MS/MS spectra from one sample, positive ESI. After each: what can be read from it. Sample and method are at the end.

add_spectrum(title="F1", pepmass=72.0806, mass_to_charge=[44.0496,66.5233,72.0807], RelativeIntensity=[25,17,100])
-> Neutral losses: C2H4 to 44.0496. Ion formula C4H10N+; adduct and structure open. A better scan would help confirm this. Retention time: 5.4 min. CE 50.

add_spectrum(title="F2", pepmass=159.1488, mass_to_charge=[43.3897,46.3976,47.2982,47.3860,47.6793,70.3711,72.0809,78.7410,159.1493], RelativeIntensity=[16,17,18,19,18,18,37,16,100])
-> Ion formula C8H19N2O+; adduct and structure open. A better scan would help confirm this. Retention time: 5.4 min. CE 50.

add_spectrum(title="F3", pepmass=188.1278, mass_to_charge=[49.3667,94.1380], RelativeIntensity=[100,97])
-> Tentative composition C9H18NO3+. A better scan would help confirm this. Much of the strong signal is not assigned to this ion. The spectrum may be mixed. Retention time: 5.4 min. CE 50.

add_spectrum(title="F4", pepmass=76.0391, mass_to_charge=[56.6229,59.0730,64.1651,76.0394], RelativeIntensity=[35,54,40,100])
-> Ion formula C2H6NO2+; adduct and structure open. A better scan would help confirm this. Retention time: 5.4 min. CE 50.

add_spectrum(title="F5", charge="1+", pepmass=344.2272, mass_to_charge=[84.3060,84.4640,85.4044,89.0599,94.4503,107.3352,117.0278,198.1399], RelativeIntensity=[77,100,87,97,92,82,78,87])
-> Tentative composition C14H34NO8+. Much of the strong signal is not assigned to this ion. Retention time: 5.4 min. CE 50.

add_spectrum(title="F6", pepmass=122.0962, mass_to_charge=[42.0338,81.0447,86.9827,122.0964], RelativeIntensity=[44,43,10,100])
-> C8H12N+; most likely C8H11N as [M+H]+. No structure assigned. The spectrum may be mixed. Retention time: 5.4 min. CE 50.

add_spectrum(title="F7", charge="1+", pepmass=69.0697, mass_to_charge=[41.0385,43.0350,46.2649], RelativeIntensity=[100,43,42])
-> Neutral losses: C2H4 to 41.0385. Tentative composition C5H9+. May be an in-source fragment. Retention time: 5.4 min. CE 50.

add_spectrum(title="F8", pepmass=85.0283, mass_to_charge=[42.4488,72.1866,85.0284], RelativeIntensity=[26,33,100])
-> Ion formula C4H5O2+; adduct and structure open. A better scan would help confirm this. Retention time: 5.4 min. CE 50.

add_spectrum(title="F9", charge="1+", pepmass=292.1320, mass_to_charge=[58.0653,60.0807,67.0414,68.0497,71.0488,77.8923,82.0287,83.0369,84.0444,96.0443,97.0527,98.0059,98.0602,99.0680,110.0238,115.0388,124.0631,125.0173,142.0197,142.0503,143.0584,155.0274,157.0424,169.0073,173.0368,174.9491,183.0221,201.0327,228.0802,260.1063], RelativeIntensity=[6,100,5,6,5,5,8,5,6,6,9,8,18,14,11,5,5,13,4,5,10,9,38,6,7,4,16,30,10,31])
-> Neutral losses: CH4O to 260.1063. Ranked ion formulas (unconfirmed): C11H22N3O4S+ (72% of fragment height). The first would be C11H21N3O4S as [M+H]+. If C11H22N3O4S+: peaks explained: 260.1063 C10H18N3O3S+, 157.0424 C6H9N2OS+, 98.0602 C5H8NO+, 60.0807 C3H10N+. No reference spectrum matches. Retention time: 5.4 min. CE 50.

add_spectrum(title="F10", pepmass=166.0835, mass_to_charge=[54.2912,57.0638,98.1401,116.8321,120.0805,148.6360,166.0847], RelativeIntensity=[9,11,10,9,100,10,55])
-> Ion formula C7H13NNaO2+; adduct and structure open. This ion alone may not settle the call. Retention time: 5.4 min. CE 50.

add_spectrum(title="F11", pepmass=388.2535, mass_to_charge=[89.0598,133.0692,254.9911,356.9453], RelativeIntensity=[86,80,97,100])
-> Tentative composition C16H38NO9+. Much of the strong signal is not assigned to this ion. Retention time: 5.4 min. CE 50.

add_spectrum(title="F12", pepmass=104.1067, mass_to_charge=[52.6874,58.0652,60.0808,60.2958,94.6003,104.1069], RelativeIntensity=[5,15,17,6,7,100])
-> Neutral losses: C2H6O to 58.0652. Assigned ions: 60.0808 C3H10N+, 58.0652 C3H8N+. [M]+ of C5H14NO: Choline, C[N+](C)(C)CCO. Class: Organonitrogen compounds. Retention time: 5.4 min. CE 50.
Ranked candidates for C5H14NO [M]+: Choline, C[N+](C)(C)CCO: 0.92 | other: 0.08

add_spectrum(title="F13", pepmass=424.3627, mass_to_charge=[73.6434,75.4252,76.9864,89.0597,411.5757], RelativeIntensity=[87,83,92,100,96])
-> Tentative composition C22H50NO6+. A better scan would help confirm this. Much of the strong signal is not assigned to this ion. Retention time: 5.4 min. CE 50.

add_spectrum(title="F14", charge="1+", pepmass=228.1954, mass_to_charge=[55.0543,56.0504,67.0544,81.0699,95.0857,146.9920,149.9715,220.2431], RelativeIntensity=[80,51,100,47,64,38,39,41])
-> Fragments: 95.0857 C7H11+, 67.0544 C5H7+, 55.0543 C4H7+. C13H26NO2+; most likely C13H25NO2 as [M+H]+. No structure assigned. Retention time: 5.4 min. CE 50.

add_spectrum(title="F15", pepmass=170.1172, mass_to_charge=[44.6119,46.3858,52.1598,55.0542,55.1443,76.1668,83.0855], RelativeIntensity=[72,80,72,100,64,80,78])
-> Fragments: 83.0855 C6H11+, 55.0542 C4H7+. Ion formula C9H16NO2+; adduct and structure open. Much of the strong signal is not assigned to this ion. Retention time: 5.4 min. CE 50.

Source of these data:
Source: Homo sapiens (uninfected)
Acquired on: Thermo Orbitrap Exploris 240
Sample: time: 12 h; material: red blood cells; dose: 41 µM; health: uninfected; chromatography: HILIC; Atlantis Premier BEH Z-HILIC (100 x 2.1mm, 1.7um)
Study: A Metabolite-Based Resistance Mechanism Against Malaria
